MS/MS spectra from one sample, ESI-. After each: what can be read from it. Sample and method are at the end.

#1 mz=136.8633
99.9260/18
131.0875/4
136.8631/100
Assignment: Likely inorganic or metal-containing ion. A better scan would help confirm this. Estimated probability 0.78. The spectrum may be mixed. RT = 6.8 min Collision energy 77.

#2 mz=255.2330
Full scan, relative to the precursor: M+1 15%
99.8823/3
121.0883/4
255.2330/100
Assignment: The ion is C16H31O2-. A better scan would help confirm this. RT = 6.9 min Collision energy 77.

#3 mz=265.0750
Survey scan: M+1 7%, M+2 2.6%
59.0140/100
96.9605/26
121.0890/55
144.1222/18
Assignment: C10H17O6S-; most likely C10H18O6S as [M-H]-. No structure assigned. A better scan would help confirm this. Estimated probability 0.73. RT = 6.9 min Collision energy 77.
Peaks:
  m/z 96.9605 HO4S-
  m/z 59.0140 C2H3O2-

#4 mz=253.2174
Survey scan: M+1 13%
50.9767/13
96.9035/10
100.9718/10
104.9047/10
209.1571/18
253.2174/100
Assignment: C16H29O2-; most likely C16H30O2 as [M-H]-. No structure assigned. RT = 6.9 min Collision energy 77.

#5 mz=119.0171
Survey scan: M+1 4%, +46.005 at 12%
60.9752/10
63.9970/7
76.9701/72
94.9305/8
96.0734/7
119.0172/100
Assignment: Ion formula probably C4H7O2S-. Estimated probability 0.75. RT = 6.9 min Collision energy 77.
Peaks:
  m/z 119.0172 C4H7O2S- precursor
  m/z 76.9701 CHO2S- (loss of C3H6)
  m/z 60.9752 CHOS- (loss of C3H6O)

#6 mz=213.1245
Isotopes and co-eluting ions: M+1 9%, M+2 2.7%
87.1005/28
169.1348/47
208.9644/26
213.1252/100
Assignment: C10H17N2O3-; most likely C10H18N2O3 as [M-H]-. No structure assigned. RT = 6.9 min Collision energy 77.

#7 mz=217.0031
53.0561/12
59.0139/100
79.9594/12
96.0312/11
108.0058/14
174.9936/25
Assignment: Ranked ion formulas (unconfirmed): C4H11O6P2-, score 0.12. Neutral losses: C2H2O to 174.9936. RT = 6.9 min Collision energy 77.

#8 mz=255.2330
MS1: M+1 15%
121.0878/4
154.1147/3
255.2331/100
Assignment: The ion is C16H31O2-. A better scan would help confirm this. RT = 6.9 min Collision energy 77.

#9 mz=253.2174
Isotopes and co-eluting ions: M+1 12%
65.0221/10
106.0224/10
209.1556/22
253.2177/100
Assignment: Tentatively the lipid FA 16:1 (C16H30O2, [M-H]-). Estimated probability 0.52. RT = 6.9 min Collision energy 77.
Peaks:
  m/z 253.2177 C16H29O2- precursor
  m/z 209.1556 C13H21O2- (loss of C3H8)

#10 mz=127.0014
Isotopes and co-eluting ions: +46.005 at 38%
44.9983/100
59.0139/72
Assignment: Likely salt cluster ion: C3H4O4Na-. Estimated probability 0.97. RT = 6.9 min Collision energy 77.

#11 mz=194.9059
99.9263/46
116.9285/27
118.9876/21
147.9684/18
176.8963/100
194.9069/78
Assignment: Likely inorganic or metal-containing ion. Estimated probability 0.65. RT = 6.9 min Collision energy 77.

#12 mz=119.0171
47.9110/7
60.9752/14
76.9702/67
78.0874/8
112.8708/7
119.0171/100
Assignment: The ion is C4H7O2S-. A better scan would help confirm this. Estimated probability 0.90. RT = 6.9 min Collision energy 77.
Ranked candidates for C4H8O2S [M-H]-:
  3-(Methylthio)propionic acid, CSCCC(=O)O (23%)
  not listed (77%)
Peaks:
  m/z 119.0171 C4H7O2S- precursor
  m/z 76.9702 CHO2S- (loss of C3H6)
  m/z 60.9752 CHOS- (loss of C3H6O)

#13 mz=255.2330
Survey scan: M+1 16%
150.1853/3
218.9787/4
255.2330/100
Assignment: The ion is C16H31O2-. A better scan would help confirm this. RT = 7.0 min Collision energy 77.

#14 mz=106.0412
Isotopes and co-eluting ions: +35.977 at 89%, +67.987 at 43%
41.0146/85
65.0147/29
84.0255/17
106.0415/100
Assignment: C5H4N3-; most likely C5H5N3 as [M-H]-. No structure assigned. Estimated probability 0.89. RT = 7.0 min Collision energy 77.
Peaks:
  m/z 106.0415 C5H4N3- precursor
  m/z 65.0147 C3HN2- (loss of C2H3N)

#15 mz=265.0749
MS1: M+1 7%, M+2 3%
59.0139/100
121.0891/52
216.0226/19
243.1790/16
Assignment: C10H17O6S-; most likely C10H18O6S as [M-H]-. No structure assigned. A better scan would help confirm this. Estimated probability 0.80. RT = 7.0 min Collision energy 77.
Peaks:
  m/z 59.0139 C2H3O2-

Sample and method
Organism or sample type: Escherichia coli
Mass spectrometer: Thermo Orbitrap Exploris 240
Run details: time: 2 h; material: bacterial cell pellet; dose: 4x MIC; strain: clinical isolate
Data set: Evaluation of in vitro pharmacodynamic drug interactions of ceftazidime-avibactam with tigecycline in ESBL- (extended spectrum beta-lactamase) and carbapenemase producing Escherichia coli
